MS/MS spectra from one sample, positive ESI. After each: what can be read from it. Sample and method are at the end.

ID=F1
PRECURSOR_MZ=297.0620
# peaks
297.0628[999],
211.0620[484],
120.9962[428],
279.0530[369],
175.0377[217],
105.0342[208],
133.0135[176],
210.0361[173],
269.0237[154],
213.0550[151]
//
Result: Losses from the precursor: C3H2O3 to 211.0620. RT = 0.5 min

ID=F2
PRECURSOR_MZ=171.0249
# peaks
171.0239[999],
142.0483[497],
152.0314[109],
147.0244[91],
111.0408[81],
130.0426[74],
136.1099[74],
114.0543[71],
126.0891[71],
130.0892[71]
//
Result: Not annotated. RT = 0.5 min

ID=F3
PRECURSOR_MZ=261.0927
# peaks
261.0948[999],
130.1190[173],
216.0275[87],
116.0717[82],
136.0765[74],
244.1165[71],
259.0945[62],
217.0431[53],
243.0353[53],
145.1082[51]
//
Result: No annotation. RT = 0.4 min

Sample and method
Sample origin: Citrus sinensis
Instrument: maXis 4G
Preparation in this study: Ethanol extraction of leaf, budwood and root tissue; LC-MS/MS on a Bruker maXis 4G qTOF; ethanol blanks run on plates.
Material: Roots
Setting: orchard grove
Extract: ethanol
Genotype: rootstock Sour Orange
Disease rating: 2
Strain: Parson Brown scion
Health: Survivor
Project: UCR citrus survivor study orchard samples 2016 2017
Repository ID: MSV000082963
